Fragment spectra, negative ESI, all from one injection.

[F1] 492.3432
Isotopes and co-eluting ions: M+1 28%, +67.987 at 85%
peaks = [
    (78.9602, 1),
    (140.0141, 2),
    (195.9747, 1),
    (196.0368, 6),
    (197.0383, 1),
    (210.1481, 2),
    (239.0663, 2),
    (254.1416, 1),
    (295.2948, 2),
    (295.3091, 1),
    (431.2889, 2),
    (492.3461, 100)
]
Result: Tentatively the lipid LPE O-20:1 (C25H52NO6P, [M-H]-). (p = 0.58). Retention 178 s. Collision energy 30.
Annotated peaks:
- 78.9602: O3P-
- 196.0368: C5H11NO5P-
- 210.1481: C12H20NO2-
- 239.0663: C8H16O6P-
- 431.2889: C23H44O5P- (C2H7NO lost)
- 492.3461: C25H51NO6P- precursor

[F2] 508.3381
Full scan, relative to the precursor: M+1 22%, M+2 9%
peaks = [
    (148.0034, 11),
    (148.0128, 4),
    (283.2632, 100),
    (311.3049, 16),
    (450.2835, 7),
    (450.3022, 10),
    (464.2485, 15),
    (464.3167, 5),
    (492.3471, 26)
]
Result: Likely formula C25H52NO7P ([M-H]-, ion C25H51NO7P-). A better scan would help confirm this. (p = 0.92). Retention 178 s. Collision energy 30.
Annotated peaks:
- 283.2632: C18H35O2-
- 450.3022: C22H45NO6P- (C3H6O lost)
- 464.3167: C23H47NO6P- (C2H4O lost)
Candidates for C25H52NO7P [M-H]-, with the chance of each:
- CCCCCCCCCCCCCCCCCC(=O)OCC(O)COP(=O)(O)OCCN(C)C, p=43%
- none of these, p=57%

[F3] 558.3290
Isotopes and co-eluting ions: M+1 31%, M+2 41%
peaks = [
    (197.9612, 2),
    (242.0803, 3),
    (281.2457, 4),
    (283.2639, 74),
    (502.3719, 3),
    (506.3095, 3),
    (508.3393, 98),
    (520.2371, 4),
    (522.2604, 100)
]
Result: Tentative composition C26H54ClNO7P-. (p = 0.87). Retention 178 s. Collision energy 30.
Annotated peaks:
- 283.2639: C18H35O2-

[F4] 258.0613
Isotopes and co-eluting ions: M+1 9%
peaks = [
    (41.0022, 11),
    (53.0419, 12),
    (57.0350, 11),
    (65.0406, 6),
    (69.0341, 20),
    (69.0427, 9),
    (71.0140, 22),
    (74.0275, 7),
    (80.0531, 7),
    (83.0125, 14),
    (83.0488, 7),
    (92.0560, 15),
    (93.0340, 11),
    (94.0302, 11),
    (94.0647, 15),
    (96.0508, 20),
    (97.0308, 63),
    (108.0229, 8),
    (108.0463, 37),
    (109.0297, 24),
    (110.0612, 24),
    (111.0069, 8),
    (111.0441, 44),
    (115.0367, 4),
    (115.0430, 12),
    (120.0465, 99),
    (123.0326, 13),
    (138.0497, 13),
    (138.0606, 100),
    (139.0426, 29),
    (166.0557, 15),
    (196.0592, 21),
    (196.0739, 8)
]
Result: Likely formula C10H13NO7 ([M-H]-, ion C10H12NO7-). (p = 0.92). Retention 179 s. Collision energy 30.
Annotated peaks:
- 41.0022: C2HO-
- 57.0350: C3H5O-
- 65.0406: C5H5- (C5H7NO7 lost)
- 69.0341: C4H5O- (C6H7NO6 lost)
- 71.0140: C3H3O2- (C7H9NO5 lost)
- 83.0125: C4H3O2- (C6H9NO5 lost)
- 83.0488: C5H7O- (C5H5NO6 lost)
- 93.0340: C6H5O- (C4H7NO6 lost)
- 94.0302: C5H4NO- (C5H8O6 lost)
- 94.0647: C6H8N- (C4H4O7 lost)
- 97.0308: C5H5O2- (C5H7NO5 lost)
- 108.0463: C6H6NO- (C4H6O6 lost)
- 109.0297: C6H5O2- (C4H7NO5 lost)
- 110.0612: C6H8NO- (C4H4O6 lost)
- 111.0069: C5H3O3- (C5H9NO4 lost)
- 111.0441: C6H7O2- (C4H5NO5 lost)
- 120.0465: C7H6NO- (C3H6O6 lost)

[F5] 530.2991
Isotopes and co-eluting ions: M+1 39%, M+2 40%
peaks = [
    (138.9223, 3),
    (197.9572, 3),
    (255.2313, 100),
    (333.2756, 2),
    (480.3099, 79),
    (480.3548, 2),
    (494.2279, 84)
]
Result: Likely the lipid LPC 16:0 (C24H50NO7P, [M+Cl]-). Retention 180 s. Collision energy 30.

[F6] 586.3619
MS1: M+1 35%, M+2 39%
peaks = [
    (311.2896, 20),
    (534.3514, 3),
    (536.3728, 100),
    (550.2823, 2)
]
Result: Tentative composition C28H58ClNO7P-. Retention 180 s. Collision energy 30.

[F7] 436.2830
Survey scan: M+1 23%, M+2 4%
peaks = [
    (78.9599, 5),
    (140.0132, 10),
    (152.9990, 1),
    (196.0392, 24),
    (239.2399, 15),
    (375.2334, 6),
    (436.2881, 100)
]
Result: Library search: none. Tentative formulas, best first: C21H43NO6P- 0.86. The first would be C21H44NO6P as [M-H]-. Under C21H43NO6P-: assigned ions: 375.2334 C19H36O5P-, 239.2399 C16H31O-, 78.9599 O3P-. Retention 181 s. Collision energy 30.

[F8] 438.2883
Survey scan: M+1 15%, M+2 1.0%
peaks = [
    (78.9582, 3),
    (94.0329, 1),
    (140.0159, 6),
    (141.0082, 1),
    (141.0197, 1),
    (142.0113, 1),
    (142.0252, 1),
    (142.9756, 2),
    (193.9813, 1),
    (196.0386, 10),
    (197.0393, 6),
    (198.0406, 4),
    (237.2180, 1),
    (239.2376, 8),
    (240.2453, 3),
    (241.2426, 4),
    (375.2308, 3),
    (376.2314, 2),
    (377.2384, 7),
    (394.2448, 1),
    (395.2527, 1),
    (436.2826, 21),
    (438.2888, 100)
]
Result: Likely the lipid LPE O-16:1 (C21H44NO6P, [M-H]-). The selected precursor is its M+2 isotope peak. (p = 0.76). Retention 181 s. Collision energy 30.

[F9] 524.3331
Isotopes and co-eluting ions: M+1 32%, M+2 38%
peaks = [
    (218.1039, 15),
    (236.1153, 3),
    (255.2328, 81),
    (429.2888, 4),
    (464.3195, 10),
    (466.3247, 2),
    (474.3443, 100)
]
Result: Composition C25H51NO8P-; not identified further. This ion alone may not settle the call. Retention 181 s. Collision energy 30.

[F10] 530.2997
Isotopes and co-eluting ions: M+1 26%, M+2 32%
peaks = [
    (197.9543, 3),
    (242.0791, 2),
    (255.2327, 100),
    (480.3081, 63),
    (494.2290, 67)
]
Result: Likely the lipid LPC 16:0 (C24H50NO7P, [M+Cl]-). (p = 0.80). Retention 181 s. Collision energy 30.
Annotated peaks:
- 255.2327: C16H31O2-

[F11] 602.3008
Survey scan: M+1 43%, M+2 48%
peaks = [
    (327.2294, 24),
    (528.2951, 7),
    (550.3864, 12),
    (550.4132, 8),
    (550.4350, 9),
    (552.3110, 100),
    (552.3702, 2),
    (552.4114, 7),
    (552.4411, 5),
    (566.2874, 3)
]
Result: Tentative composition C30H50ClNO7P-. Retention 182 s. Collision energy 30.

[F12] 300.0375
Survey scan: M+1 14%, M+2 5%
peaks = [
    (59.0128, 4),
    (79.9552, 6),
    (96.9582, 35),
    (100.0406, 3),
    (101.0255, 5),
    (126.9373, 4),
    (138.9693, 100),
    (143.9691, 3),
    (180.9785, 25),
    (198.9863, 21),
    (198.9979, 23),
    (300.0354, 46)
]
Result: [M-H]- of C8H15NO9S; best candidate, uncertain: N-Acetylglucosamine 6-sulfate, CC(=O)NC1C(O)OC(COS(=O)(=O)O)C(O)C1O. (p = 0.57). Retention 183 s. Collision energy 30.
Annotated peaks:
- 101.0255: C4H5O3- (C4H9NO6S lost)
- 138.9693: C2H3O5S- (C6H11NO4 lost)
- 300.0354: C8H14NO9S- precursor
Candidates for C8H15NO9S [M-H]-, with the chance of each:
- N-Acetylglucosamine 6-sulfate, CC(=O)NC1C(O)OC(COS(=O)(=O)O)C(O)C1O, p=57%
- N-Acetylgalactosamine 6-sulfate, CC(=O)NC(C=O)C(O)C(O)C(O)COS(=O)(=O)O, p=3%
- none of these, p=40%

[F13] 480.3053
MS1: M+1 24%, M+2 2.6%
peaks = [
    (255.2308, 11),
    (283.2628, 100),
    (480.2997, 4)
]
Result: Likely the lipid LPE 18:0 (C23H48NO7P, [M-H]-). (p = 0.83). Retention 183 s. Collision energy 30.
Annotated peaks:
- 255.2308: C16H31O2-
- 283.2628: C18H35O2- (C5H12NO5P lost)

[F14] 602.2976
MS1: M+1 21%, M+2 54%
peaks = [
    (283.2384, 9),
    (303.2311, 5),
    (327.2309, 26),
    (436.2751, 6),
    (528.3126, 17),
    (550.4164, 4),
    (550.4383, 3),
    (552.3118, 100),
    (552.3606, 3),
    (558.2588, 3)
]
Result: Tentative composition C30H50ClNO7P-. Retention 184 s. Collision energy 30.

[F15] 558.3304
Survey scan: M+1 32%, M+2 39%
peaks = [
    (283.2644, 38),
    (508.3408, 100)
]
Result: Composition C26H54ClNO7P-; not identified further. Retention 184 s. Collision energy 30.

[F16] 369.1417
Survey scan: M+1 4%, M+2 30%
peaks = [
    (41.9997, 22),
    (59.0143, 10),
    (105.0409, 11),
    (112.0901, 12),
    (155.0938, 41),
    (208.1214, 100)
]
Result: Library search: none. Tentative formulas, best first: C15H21N4O7- 0.31. By mass alone: 59.0143 C2H3O2-. Retention 185 s. Collision energy 30.

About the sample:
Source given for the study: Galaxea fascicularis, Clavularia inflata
MS platform: ABI Sciex 6600 TripleTOF
Study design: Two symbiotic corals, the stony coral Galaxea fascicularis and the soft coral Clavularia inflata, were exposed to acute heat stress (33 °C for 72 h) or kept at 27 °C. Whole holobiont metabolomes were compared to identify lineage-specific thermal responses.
Sample: material: whole coral holobiont; time: 72 h; method: HILIC, negative mode; treatment: control (27 °C); chromatography: HILIC; ACQUITY UPLC BEH Amide (100 x 2.1mm,1.7um)
Title: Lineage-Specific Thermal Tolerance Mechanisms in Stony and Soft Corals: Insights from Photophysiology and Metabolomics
